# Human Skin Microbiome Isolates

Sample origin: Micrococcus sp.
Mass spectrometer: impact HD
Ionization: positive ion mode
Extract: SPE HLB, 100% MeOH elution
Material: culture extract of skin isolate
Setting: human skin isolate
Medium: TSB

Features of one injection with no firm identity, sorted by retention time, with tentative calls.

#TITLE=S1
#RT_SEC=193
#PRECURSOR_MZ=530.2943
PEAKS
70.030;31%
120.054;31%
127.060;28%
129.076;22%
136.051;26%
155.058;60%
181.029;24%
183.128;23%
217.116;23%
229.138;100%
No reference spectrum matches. No confident formula.

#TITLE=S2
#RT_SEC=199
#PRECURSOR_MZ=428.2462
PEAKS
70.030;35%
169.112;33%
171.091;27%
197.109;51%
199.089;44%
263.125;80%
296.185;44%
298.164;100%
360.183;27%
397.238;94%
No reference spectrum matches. No confident formula. Precursor loses C5H8 to 360.183. By mass alone: 171.091 C11H11N2+.

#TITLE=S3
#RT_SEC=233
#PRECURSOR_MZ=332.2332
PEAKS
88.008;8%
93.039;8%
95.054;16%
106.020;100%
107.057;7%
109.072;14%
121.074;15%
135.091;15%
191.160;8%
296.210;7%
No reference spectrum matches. No confident formula. By mass alone: 135.091 C8H11N2+.

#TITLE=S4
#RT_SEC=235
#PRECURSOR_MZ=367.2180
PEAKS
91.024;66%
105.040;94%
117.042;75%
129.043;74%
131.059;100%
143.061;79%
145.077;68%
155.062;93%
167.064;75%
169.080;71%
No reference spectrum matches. No confident formula.

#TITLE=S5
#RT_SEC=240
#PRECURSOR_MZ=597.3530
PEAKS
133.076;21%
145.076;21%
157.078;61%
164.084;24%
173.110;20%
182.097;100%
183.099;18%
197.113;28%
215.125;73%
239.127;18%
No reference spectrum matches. No confident formula. By mass alone: 145.076 C9H9N2+, 133.076 C8H9N2+.

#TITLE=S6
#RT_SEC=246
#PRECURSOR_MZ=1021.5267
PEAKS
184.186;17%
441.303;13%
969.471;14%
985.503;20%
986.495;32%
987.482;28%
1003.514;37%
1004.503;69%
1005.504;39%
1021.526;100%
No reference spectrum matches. No confident formula. Precursor loses H2O to 1003.514, 2 H2O to 985.503.

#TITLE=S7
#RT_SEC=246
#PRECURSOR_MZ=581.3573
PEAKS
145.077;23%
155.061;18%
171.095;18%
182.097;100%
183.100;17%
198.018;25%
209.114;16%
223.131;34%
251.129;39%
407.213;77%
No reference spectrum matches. No confident formula. By mass alone: 145.077 C9H9N2+.

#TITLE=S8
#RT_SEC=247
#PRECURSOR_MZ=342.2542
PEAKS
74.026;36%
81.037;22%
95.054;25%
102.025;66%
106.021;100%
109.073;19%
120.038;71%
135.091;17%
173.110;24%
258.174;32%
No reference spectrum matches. No confident formula. By mass alone: 135.091 C8H11N2+.

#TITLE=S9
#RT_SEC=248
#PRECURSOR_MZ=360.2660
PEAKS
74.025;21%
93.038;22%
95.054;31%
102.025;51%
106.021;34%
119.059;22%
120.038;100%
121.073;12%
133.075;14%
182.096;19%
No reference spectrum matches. No confident formula.

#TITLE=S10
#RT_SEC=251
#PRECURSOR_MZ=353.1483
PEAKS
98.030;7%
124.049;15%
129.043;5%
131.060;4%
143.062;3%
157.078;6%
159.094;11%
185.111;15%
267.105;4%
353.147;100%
Best ion formula, uncertain: C18H22N2NaO4+. A better scan would help confirm this.

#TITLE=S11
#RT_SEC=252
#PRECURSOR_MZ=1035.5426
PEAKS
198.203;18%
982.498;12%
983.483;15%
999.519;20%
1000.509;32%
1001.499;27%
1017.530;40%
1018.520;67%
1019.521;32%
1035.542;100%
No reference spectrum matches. No confident formula. Precursor loses H2O to 1017.530, 2 H2O to 999.519.

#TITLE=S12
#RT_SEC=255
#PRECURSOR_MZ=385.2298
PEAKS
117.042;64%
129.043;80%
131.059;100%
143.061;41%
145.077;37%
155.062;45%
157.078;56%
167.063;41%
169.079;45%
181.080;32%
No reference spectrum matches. No confident formula. By mass alone: 145.077 C9H9N2+, 143.061 C9H7N2+.

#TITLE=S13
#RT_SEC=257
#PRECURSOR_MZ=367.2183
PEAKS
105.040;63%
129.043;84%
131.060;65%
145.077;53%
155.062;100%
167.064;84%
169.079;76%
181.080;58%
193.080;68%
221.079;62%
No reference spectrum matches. No confident formula. By mass alone: 131.060 C8H7N2+.

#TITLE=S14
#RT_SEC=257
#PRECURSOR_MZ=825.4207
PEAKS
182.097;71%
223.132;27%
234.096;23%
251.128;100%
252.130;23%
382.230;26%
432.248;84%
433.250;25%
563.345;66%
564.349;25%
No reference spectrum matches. No confident formula.

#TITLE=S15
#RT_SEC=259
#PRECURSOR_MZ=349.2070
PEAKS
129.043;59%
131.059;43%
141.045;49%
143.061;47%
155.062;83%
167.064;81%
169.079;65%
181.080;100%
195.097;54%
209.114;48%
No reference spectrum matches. No confident formula. By mass alone: 143.061 C9H7N2+, 141.045 C9H5N2+.

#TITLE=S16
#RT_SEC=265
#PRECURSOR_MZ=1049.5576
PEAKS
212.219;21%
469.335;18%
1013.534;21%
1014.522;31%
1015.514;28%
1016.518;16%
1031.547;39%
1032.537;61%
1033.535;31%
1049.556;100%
Best ion formula, uncertain: C54H73N12O10+. A better scan would help confirm this. (p = 0.78).
Peak assignments: 1013.534 C54H69N12O8+ loss of 2 H2O | 1014.522 C54H68N11O9+ loss of H2O + NH3 | 1015.514 C53H67N12O9+ loss of CH6O | 1031.547 C54H71N12O9+ loss of H2O | 1033.535 C54H71N11O10+• | 1049.556 C54H73N12O10+ (precursor)

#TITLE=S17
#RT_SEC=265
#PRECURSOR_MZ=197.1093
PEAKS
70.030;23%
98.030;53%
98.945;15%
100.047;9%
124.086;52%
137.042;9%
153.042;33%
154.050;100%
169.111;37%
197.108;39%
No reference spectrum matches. No confident formula.

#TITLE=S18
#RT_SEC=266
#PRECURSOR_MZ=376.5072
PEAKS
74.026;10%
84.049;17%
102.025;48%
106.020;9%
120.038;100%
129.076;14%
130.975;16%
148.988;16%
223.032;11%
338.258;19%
Likely inorganic or metal-containing ion. A better scan would help confirm this. (p = 0.78)

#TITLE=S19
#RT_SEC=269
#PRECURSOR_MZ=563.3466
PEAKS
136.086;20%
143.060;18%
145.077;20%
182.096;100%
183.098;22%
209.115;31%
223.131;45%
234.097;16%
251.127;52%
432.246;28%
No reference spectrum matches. No confident formula. By mass alone: 143.060 C9H7N2+, 136.086 C7H10N3+.

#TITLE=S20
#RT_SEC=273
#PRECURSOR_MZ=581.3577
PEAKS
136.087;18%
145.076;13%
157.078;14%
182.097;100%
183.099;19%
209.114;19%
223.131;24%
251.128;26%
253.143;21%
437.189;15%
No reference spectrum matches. No confident formula. By mass alone: 145.076 C9H9N2+, 136.087 C7H10N3+.

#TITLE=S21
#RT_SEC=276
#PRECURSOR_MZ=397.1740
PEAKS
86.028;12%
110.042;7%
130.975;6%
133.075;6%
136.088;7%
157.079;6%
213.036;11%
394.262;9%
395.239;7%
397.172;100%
Best ion formula, uncertain: C20H26N2NaO5+. A better scan would help confirm this.

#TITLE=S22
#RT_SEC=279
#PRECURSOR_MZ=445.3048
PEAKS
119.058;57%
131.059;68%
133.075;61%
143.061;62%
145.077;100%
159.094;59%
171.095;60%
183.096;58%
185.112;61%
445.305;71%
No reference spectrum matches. No confident formula. By mass alone: 145.077 C9H9N2+, 143.061 C9H7N2+.

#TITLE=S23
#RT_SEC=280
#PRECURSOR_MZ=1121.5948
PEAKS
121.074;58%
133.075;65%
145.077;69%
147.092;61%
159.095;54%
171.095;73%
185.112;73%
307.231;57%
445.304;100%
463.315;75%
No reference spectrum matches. No confident formula.

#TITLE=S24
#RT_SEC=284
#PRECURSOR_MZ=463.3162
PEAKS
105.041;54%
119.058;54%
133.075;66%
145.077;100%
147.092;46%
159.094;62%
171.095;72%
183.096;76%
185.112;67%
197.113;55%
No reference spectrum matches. No confident formula. By mass alone: 145.077 C9H9N2+.

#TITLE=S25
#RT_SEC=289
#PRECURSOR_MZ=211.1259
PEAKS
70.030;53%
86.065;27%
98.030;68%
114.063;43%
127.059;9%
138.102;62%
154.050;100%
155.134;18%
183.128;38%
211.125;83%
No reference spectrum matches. No confident formula.

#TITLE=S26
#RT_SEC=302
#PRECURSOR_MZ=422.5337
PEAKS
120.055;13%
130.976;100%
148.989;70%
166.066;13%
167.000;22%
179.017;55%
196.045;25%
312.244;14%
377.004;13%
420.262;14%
Likely inorganic or metal-containing ion. A better scan would help confirm this. (p = 0.78)

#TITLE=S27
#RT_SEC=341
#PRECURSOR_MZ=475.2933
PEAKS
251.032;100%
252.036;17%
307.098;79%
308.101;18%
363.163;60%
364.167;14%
Best ion formula, uncertain: C26H35N8O+. This ion alone may not settle the call. Some main peaks are unassigned, so the spectrum may be mixed.

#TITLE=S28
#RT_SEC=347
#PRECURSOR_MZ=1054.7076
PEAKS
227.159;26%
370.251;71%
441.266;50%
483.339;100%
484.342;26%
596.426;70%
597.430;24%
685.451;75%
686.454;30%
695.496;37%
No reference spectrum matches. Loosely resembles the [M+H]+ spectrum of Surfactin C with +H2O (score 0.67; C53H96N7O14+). No confident formula.

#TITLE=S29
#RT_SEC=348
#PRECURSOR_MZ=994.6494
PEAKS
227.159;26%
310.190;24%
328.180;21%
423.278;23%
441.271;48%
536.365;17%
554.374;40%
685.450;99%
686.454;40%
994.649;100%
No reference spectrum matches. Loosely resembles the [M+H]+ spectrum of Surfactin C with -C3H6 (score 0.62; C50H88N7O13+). No confident formula.

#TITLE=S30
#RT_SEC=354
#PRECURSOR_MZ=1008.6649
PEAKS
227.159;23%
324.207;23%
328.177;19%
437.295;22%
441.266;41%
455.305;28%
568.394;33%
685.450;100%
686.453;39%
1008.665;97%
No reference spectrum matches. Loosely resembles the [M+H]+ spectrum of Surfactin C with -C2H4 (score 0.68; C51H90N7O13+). No confident formula.
